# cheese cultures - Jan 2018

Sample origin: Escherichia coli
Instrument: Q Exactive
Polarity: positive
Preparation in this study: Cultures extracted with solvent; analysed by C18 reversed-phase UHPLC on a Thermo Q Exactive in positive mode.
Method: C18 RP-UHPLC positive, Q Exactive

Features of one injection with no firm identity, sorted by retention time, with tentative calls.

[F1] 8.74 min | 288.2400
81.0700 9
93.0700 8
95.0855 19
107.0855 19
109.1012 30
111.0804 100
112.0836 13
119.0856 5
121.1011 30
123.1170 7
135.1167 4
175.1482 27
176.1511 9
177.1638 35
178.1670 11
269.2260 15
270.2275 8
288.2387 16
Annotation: By mass alone: 123.1170 C9H15+, 121.1011 C9H13+, 109.1012 C8H13+, 107.0855 C8H11+, 95.0855 C7H11+, 93.0700 C7H9+, 81.0700 C6H9+. No confident formula. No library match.

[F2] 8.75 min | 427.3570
57.0703 63 C4H9+
67.0545 18 C5H7+
69.0701 21 C5H9+
71.0858 40 C5H11+
81.0700 42 C6H9+
83.0856 32 C6H11+
85.1012 33 C6H13+
95.0855 77 C7H11+
109.1011 54 C8H13+
135.1171 24 C10H15+
175.1479 29 C13H19+
177.1636 28 C13H21+
183.1743 41 C12H23O+
189.1637 26 C14H21+
201.1637 38 C15H21+
215.1796 22 C16H23+
299.2209 100
409.3473 29 C29H45O+ (loss of H2O)
Annotation: Composition C29H47O2+; not identified further.

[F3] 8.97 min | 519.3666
69.0703 6 C5H9+
80.9482 7
107.0324 6
159.0651 65 C7H11O4+
160.1382 6
193.1222 6 C12H17O2+
319.2254 13
323.9332 7
363.7759 7
381.3008 31 C23H41O4+
382.3022 12
519.3665 100 C29H52NaO6+ (precursor)
Annotation: Tentative composition C29H52NaO6+.

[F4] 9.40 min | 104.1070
50.0659 1
56.0500 3 C3H6N+ (loss of C2H8O)
58.0656 22 C3H8N+ (loss of C2H6O)
59.0607 2
60.0812 16 C3H10N+ (loss of C2H4O)
61.0110 3
62.0489 1
86.0606 2
104.1070 100 C5H14NO+ (precursor)
Annotation: [M]+ of C5H14NO; a weak lead is Choline, C[N+](C)(C)CCO or something close to it. Class: Organonitrogen compounds.
Structure candidates for C5H14NO [M]+, most likely first: Choline, C[N+](C)(C)CCO, p=0.45 | none of these, p=0.55

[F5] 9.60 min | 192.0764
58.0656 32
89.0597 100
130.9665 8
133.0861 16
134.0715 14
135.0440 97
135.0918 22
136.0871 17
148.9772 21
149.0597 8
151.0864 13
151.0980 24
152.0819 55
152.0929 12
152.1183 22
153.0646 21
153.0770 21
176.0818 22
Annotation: C9H10N3O2+; most likely C9H9N3O2 as [M+H]+. No structure assigned.

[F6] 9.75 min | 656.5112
57.0704 16 C4H9+
67.0546 44 C5H7+
71.0496 5 C4H7O+
71.0859 16 C5H11+
81.0701 9 C6H9+
83.0857 7 C6H11+
85.0651 5 C5H9O+
85.1014 5 C6H13+
95.0856 20 C7H11+
109.1012 100 C8H13+
146.0941 5
155.1066 9 C9H15O2+
173.1172 19 C9H17O3+
383.2441 59 C21H35O6+
384.2449 5
467.3744 72 C28H51O5+
468.3773 19
620.2194 5
Annotation: C37H70NO8+; most likely C37H66O8 as [M+NH4]+. No structure assigned. Class: Glycerolipids.

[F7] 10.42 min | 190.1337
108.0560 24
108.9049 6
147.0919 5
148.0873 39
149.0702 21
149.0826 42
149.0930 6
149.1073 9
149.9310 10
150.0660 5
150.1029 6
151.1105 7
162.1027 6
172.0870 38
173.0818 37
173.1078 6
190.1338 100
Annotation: Tentative composition C11H16N3+.

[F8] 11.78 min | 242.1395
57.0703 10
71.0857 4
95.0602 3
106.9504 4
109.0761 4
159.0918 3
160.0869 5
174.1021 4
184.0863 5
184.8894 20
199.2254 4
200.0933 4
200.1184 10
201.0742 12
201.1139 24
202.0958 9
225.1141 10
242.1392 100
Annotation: Losses from the precursor: NH3 to 225.1141, C3H6 to 200.0933. By mass alone: 174.1021 C10H12N3+, 160.0869 C9H10N3+, 159.0918 C10H11N2+, 109.0761 C6H9N2+, 95.0602 C5H7N2+, 71.0857 C5H11+, 57.0703 C4H9+. No confident formula. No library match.

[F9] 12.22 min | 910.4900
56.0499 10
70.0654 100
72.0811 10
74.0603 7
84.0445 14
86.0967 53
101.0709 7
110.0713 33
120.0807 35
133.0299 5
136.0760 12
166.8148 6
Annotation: By mass alone: 136.0760 C8H10NO+, 120.0807 C8H10N+, 110.0713 C5H8N3+, 101.0709 C4H9N2O+, 86.0967 C5H12N+, 84.0445 C4H6NO+, 74.0603 C3H8NO+, 72.0811 C4H10N+, 70.0654 C4H8N+, 56.0499 C3H6N+. No confident formula. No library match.

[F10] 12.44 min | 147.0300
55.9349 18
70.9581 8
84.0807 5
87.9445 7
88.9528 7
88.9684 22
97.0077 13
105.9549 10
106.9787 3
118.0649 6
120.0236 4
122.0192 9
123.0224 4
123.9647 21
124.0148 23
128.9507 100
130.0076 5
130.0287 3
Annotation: No confident formula. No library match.
